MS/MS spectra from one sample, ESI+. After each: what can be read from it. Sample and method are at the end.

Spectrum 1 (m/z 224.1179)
strong (>30%): 224.118 [precursor] 117.056 130.064 [C9H8N+ (loss of C5H6N2)]
medium (5-30%): 209.094 154.064 [C11H8N+ (loss of C3H6N2)] 182.082 222.103 108.067 169.074 [C11H9N2+ (loss of C3H5N)] 142.065 [C10H8N+ (loss of C4H6N2)]
What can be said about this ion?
The ion is C14H14N3+. Likely class: Indoles and derivatives. This scan alone may not settle the call. Confidence 0.97. Retention time: 4.6 min.

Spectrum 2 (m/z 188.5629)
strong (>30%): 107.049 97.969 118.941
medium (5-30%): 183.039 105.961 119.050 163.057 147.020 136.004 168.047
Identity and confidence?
Formula: undetermined. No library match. Retention time: 2.5 min.

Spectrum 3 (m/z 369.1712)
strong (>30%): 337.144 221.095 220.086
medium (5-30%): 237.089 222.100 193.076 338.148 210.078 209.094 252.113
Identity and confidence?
Mass differences fit CH4O to 337.144. Formula: undetermined. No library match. Retention time: 5.7 min.

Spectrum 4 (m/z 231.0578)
strong (>30%): 144.044 [C9H6NO+ (loss of C3H5NS)]
medium (5-30%): 145.046 116.047 117.056 90.052 217.161 85.064 126.076 154.090 88.024
Identity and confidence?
C12H11N2OS+; most likely C12H10N2OS as [M+H]+. No structure assigned. Likely class: Indoles and derivatives. This scan alone may not settle the call. Confidence 0.89. Retention time: 4.9 min.
Possible structures for C12H10N2OS [M+H]+ (probability): 3-(4,5-dihydro-1,3-thiazole-2-carbonyl)-1H-indole, O=C(C1=NCCS1)c1c[nH]c2ccccc12 (0.49); not listed (0.51)

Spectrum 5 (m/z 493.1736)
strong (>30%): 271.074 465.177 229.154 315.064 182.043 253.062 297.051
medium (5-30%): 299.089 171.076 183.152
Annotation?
Mass differences fit CO to 465.177. Formula: undetermined. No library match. Retention time: 2.2 min.

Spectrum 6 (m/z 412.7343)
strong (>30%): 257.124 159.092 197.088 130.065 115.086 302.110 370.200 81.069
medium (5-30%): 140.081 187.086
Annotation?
Small ions: 115.086 C5H11N2O+. Formula: undetermined. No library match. Retention time: 5.2 min.

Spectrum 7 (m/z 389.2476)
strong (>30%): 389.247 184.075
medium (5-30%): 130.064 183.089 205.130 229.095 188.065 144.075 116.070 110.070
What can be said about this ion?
Small ions: 144.075 C5H10N3O2+, 116.070 C5H10NO2+. Formula: undetermined. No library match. Retention time: 4.2 min.

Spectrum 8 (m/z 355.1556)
strong (>30%): 210.104 [C13H12N3+] 222.103 [C14H12N3+] 238.097 [C14H12N3O+] 223.109 355.155 [precursor] 169.076 [C11H9N2+]
medium (5-30%): 117.056 183.092 [C12H11N2+] 188.071 327.158 [C21H19N4+ (loss of CO)]
Best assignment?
Tentative composition C22H19N4O+. Confidence 0.64. Retention time: 4.1 min.
Possible structures for C22H18N4O [M+H]+ (probability): O=C1Nc2ccccc2C1Cc1cncc(Cc2c[nH]c3ccccc23)n1 (in silico) (0.11); Oc1ccc2c(Cc3cnc(Cc4c[nH]c5ccccc45)cn3)c[nH]c2c1 (in silico) (0.05); not listed (0.84)

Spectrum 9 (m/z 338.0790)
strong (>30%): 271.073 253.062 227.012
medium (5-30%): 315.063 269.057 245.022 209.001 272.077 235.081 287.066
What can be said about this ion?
Ranked ion formulas (unconfirmed): C14H16N3O5S+, score 0.31. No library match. Retention time: 2.3 min.

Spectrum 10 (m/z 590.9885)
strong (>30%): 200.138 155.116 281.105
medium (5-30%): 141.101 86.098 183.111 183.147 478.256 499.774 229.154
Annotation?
Small ions: 86.098 C5H12N+. Possible markers: 86.098 (leucine or isoleucine immonium). Formula: undetermined. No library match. Retention time: 4.7 min.

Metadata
Source given for the study: environmental samples
Instrument: maXis
Preparation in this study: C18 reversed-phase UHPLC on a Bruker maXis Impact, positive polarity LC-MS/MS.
Material: bacterial isolate
Setting: cave
Study: Cave Bacteria Metabolic Profiling
Tags: Cave Bacteria
